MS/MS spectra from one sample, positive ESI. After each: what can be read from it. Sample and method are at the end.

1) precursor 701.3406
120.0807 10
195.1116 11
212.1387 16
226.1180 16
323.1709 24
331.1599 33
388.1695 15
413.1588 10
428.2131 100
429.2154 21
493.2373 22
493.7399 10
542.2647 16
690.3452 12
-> Candidate ion formulas, none certain: C41H47F2N2O6+, score 0.84. Top candidate: [M+H]+ of C41H46F2N2O6. Assuming C41H47F2N2O6+: peaks explained: 542.2647 C38H34F2N+, 195.1116 C10H15N2O2+. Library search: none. RT 251 s.

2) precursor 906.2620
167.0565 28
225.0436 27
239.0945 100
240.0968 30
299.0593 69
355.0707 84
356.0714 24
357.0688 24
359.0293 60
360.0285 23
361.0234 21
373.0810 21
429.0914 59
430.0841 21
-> Reads as siloxane background ion. RT 736 s.

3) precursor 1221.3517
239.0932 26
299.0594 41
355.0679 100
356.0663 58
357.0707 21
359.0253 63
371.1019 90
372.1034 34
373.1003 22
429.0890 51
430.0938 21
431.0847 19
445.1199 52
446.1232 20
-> Reads as siloxane background ion. RT 629 s.

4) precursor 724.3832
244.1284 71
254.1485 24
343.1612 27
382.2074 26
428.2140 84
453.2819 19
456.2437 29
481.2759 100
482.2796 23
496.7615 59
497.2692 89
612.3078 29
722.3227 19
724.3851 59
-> No formula scored well. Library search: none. RT 253 s.

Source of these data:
Organism or sample type: Staphylococcus aureus
Instrument: maXis
Sample metadata: strain: JE2; method: C18 reversed phase, ESI positive, maXis Q-TOF; medium: BHI liquid medium; treatment: monoculture; setting: anaerobic culture; material: culture supernatant XAD16 extract
Dataset: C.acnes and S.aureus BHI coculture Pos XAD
